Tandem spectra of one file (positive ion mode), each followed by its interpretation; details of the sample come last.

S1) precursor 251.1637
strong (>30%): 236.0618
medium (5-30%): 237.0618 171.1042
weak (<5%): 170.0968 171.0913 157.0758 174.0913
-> Ion formula probably C15H23O3+. This ion alone may not settle the call. Retention 11.8 min.

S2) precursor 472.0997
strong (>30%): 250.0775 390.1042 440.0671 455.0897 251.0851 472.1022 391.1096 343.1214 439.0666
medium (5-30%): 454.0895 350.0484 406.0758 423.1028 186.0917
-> Likely metal adduct ion. (p = 0.51). Retention 11.8 min.

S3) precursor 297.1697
strong (>30%): 123.0809 [C8H11O+ (C8H14O4 lost)] 235.1333 [C14H19O3+ (C2H6O2 lost)] 111.0446 [C6H7O2+ (C10H18O3 lost)] 109.0653 [C7H9O+ (C9H16O4 lost)] 161.0964 [C11H13O+ (C5H12O4 lost)] 88.0223 263.1281 [C15H19O4+ (CH6O lost)] 113.0602 [C6H9O2+ (C10H16O3 lost)] 121.1016 [C9H13+ (C7H12O5 lost)] 183.0683 172.0762 97.0655 [C6H9O+] 69.0455 124.0221
-> Ion formula probably C16H25O5+. (p = 0.66). Retention 11.8 min.

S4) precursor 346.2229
strong (>30%): 97.0654 [C6H9O+] 123.0809 [C8H11O+] 57.0707 [C4H9+] 113.0602 [C6H9O2+] 70.0659 101.0603 [C5H9O2+] 115.0758 [C6H11O2+] 109.0653 [C7H9O+] 95.0862 [C7H11+] 111.0810 [C7H11O+] 116.0533 99.0447 [C5H7O2+] 108.0449
medium (5-30%): 121.1016 [C9H13+]
-> Ion formula probably C17H32NO6+. (p = 0.56). Retention 11.8 min.

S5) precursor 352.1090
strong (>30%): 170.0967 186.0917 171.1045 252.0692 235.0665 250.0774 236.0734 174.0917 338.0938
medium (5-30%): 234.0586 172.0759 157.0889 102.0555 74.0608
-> Reads as calcium adduct ion (CaC10H24N4O5S+). (p = 0.51). Retention 11.8 min.

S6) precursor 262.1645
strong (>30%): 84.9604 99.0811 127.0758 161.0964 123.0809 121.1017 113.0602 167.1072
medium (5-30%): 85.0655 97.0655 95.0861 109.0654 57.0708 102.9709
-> By mass alone: 127.0758 C7H11O2+, 121.1017 C9H13+, 113.0602 C6H9O2+, 99.0811 C6H11O+, 97.0655 C6H9O+, 95.0861 C7H11+, 85.0655 C5H9O+, 57.0708 C4H9+. Retention 11.8 min.

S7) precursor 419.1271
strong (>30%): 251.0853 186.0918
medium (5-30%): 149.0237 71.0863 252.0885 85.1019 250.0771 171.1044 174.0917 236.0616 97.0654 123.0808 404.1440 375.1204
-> By mass alone: 97.0654 C6H9O+, 85.1019 C6H13+, 71.0863 C5H11+. Tentative formulas, best first: C20H23N2O6S+ (score 0.29, explains 88%). Retention 11.9 min.

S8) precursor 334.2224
strong (>30%): 97.0655 [C6H9O+] 109.0653 [C7H9O+] 169.0862 [C9H13O3+ (C7H19NO3 lost)] 186.0917 115.0758 [C6H11O2+] 101.0604 [C5H9O2+] 123.0809 [C8H11O+]
medium (5-30%): 81.0706 [C6H9+] 318.1404 171.1042 71.0499 [C4H7O+] 155.1070 [C9H15O2+ (C7H17NO4 lost)] 111.0446 [C6H7O2+] 111.0809 [C7H11O+]
-> Ion formula probably C16H32NO6+. (p = 0.80). Retention 11.9 min.

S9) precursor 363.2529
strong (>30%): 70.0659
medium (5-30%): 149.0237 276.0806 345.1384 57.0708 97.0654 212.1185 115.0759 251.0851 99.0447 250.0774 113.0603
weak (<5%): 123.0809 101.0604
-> By mass alone: 115.0759 C6H11O2+, 113.0603 C6H9O2+, 99.0447 C5H7O2+, 97.0654 C6H9O+, 70.0659 C4H8N+, 57.0708 C4H9+. Retention 11.9 min.

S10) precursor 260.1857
strong (>30%): 97.0655 [C6H9O+ (C7H17NO3 lost)] 190.1264 195.1384 [C12H19O2+ (CH7NO2 lost)] 156.1387 [C9H18NO+ (C4H8O3 lost)] 207.1384 [C13H19O2+ (2 H2O + NH3 lost)] 113.0603 [C6H9O2+ (C7H17NO2 lost)] 57.0707 [C4H9+] 236.1199 165.0911 [C10H13O2+ (C3H13NO2 lost)] 118.0796 137.0965 [C9H13O+ (C4H13NO3 lost)] 169.0864 123.0809 [C8H11O+ (C5H15NO3 lost)] 225.1486
-> Ion formula probably C13H26NO4+. (p = 0.58). Retention 11.9 min.

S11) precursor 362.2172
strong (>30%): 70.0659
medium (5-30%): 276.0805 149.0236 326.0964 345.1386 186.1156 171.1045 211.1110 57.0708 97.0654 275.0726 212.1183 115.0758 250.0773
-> By mass alone: 115.0758 C6H11O2+, 97.0654 C6H9O+, 70.0659 C4H8N+, 57.0708 C4H9+. Tentative formulas, best first: C17H32NO7+ (score 0.27, explains 51%). Retention 11.9 min.

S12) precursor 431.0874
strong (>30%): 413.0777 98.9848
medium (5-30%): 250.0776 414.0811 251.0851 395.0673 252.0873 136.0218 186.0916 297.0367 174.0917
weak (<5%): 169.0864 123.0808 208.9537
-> Neutral losses: H2O to 413.0777, 2 H2O to 395.0673. Retention 11.9 min.

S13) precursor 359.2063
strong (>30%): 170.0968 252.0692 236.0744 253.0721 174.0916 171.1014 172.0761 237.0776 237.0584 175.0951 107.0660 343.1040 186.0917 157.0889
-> Ion formula probably C18H31O7+. This ion alone may not settle the call. Much of the strong signal is not assigned to this ion. Retention 11.9 min.

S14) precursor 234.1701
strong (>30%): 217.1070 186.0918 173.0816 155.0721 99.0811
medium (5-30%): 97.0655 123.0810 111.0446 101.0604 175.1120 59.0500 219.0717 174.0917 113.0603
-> Ion formula probably C11H24NO4+. The call may need more than this one scan. Much of the strong signal is not assigned to this ion. Retention 11.9 min.

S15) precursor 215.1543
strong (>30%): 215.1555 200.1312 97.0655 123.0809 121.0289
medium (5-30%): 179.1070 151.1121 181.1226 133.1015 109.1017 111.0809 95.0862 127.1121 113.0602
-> Ion formula probably C14H19N2+. Retention 11.9 min.

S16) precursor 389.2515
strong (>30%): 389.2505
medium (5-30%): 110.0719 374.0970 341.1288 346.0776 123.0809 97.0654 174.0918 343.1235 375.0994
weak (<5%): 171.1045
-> By mass alone: 123.0809 C8H11O+, 110.0719 C5H8N3+, 97.0654 C6H9O+. Retention 11.9 min.

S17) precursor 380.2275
strong (>30%): 365.0506 174.0917 170.0968 186.0918 [C12H12NO+ (C5H22O7 lost)] 251.0852 171.1046 234.0589 97.0656 [C6H9O+] 250.0775 322.1345
medium (5-30%): 252.0648 123.0810 [C8H11O+] 115.0757 [C6H11O2+] 202.0863
-> Ion formula probably C17H34NO8+. (p = 0.53). Retention 11.9 min.

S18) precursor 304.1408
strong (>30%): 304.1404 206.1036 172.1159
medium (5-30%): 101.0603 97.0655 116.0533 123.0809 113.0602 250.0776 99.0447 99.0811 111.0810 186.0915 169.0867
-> Tentative formulas, best first: C14H26NO2S2+ (score 0.66, explains 83%). The first would be C14H25NO2S2 as [M+H]+. If C14H26NO2S2+: assigned ions: 206.1036 C9H20NS2+, 172.1159 C9H18NS+, 123.0809 C8H11O+, 116.0533 C5H10NS+, 113.0602 C6H9O2+, 111.0810 C7H11O+, 101.0603 C5H9O2+, 99.0811 C6H11O+, 99.0447 C5H7O2+, 97.0655 C6H9O+. Retention 11.9 min.

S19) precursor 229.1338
strong (>30%): 109.0654 [C7H9O+ (C7H8N2 lost)] 169.0863 229.1340 [C14H17N2O+ (precursor)]
medium (5-30%): 123.0809 [C8H11O+ (C6H6N2 lost)] 81.0706 [C6H9+ (C8H8N2O lost)] 111.0445 184.0761 [C12H10NO+ (C2H7N lost)] 193.1228 111.0810 [C7H11O+ (C7H6N2 lost)] 156.0811 [C11H10N+ (C3H7NO lost)] 141.0914 214.1104 137.0965 [C9H13O+ (C5H4N2 lost)] 127.0758
-> Tentatively 5-methoxy-3-(1,2,3,6-tetrahydropyridin-4-yl)-1H-indole, COc1ccc2[nH]cc(C3=CCNCC3)c2c1 (C14H16N2O, [M+H]+). Class: Indoles and derivatives. (p = 0.56). Retention 11.9 min.
Possible structures for C14H16N2O [M+H]+ (probability): 5-methoxy-3-(1,2,3,6-tetrahydropyridin-4-yl)-1H-indole, COc1ccc2[nH]cc(C3=CCNCC3)c2c1 (0.56) | none of these (0.44)

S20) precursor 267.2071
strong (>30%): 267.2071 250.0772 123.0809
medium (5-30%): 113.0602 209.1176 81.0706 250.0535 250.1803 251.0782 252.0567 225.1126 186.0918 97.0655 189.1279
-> Ion formula probably C15H27N2O2+. Retention 11.9 min.

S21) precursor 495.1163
strong (>30%): 251.0854 [C12H15N2O2S+] 405.0910 [C22H17N2O4S+ (C2H6N2S lost)] 252.0859 250.0775 [C12H14N2O2S+•]
medium (5-30%): 341.1286 373.1011 387.0808 [C22H15N2O3S+ (C2H8N2OS lost)] 340.1210 406.0932 346.0781 253.0821 236.0615 89.0604 355.0895
-> Ion formula probably C24H23N4O4S2+. (p = 0.56). Retention 11.9 min.

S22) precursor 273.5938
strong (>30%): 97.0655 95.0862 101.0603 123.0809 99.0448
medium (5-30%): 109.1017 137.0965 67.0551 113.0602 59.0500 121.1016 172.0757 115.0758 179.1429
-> By mass alone: 67.0551 C5H7+, 59.0500 C3H7O+. Retention 11.9 min.

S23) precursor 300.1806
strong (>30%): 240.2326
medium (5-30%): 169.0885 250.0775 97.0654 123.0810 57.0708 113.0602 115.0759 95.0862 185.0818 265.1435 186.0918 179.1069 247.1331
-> Composition C15H26NO5+; not identified further. Much of the strong signal is not assigned to this ion. Retention 12.0 min.

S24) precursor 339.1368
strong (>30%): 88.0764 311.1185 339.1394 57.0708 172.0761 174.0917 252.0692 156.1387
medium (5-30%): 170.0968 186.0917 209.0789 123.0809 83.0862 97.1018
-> By mass alone: 123.0809 C8H11O+, 97.1018 C7H13+, 88.0764 C4H10NO+, 83.0862 C6H11+, 57.0708 C4H9+. Retention 12.0 min.

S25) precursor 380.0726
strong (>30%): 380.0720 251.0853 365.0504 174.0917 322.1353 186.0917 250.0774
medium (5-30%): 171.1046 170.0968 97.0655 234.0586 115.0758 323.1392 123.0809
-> By mass alone: 123.0809 C8H11O+, 115.0758 C6H11O2+, 97.0655 C6H9O+. Tentative formulas, best first: C18H19ClNO4S+ (score 0.24, explains 82%). Retention 12.0 min.

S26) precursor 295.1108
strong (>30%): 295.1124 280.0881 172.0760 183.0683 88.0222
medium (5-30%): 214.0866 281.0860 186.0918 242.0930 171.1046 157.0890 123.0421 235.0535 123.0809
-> By mass alone: 123.0809 C8H11O+. Tentative formulas, best first: C14H19N2O3S+ (score 0.24, explains 74%). Retention 12.0 min.

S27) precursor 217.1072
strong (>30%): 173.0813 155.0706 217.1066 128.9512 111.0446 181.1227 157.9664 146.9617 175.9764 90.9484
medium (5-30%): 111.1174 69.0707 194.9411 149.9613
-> By mass alone: 111.1174 C8H15+, 111.0446 C6H7O2+, 69.0707 C5H9+. Retention 12.0 min.

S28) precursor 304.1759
strong (>30%): 206.1036 [C8H16NO5+ (C6H10O lost)] 172.1158
medium (5-30%): 116.0534 97.0655 [C6H9O+] 99.0447 [C5H7O2+] 113.0602 [C6H9O2+ (C8H17NO4 lost)] 204.0880 [C8H14NO5+ (C6H12O lost)] 101.0603 [C5H9O2+] 123.0810 [C8H11O+ (C6H15NO5 lost)] 207.1066 155.1071 [C9H15O2+ (C5H11NO4 lost)] 95.0862 [C7H11+] 115.0758 [C6H11O2+ (C8H15NO4 lost)] 111.0809 [C7H11O+ (C7H15NO5 lost)]
-> Ion formula probably C14H26NO6+. (p = 0.64). Retention 12.0 min.

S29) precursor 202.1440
strong (>30%): 167.1070 [C10H15O2+ (H2O + NH3 lost)] 161.0125 84.9604 121.1017 [C9H13+ (CH7NO3 lost)] 139.1121 [C9H15O+ (CH5NO2 lost)] 179.0231
medium (5-30%): 149.0964 [C10H13O+ (2 H2O + NH3 lost)] 57.0708 [C4H9+ (C6H11NO3 lost)] 123.0809 [C8H11O+ (C2H9NO2 lost)] 69.0707 [C5H9+ (C5H11NO3 lost)] 174.0914 133.0175 185.1177 [C10H17O3+ (NH3 lost)] 95.0863 [C7H11+ (C3H9NO3 lost)]
-> Ion formula probably C10H20NO3+. (p = 0.87). Retention 12.0 min.

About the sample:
Source given for the study: environmental samples
Study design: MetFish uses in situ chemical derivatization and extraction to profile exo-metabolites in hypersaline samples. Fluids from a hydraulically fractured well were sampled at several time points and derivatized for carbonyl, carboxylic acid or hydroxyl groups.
Material: fracking fluid
Method: amino acid targeted analysis
Data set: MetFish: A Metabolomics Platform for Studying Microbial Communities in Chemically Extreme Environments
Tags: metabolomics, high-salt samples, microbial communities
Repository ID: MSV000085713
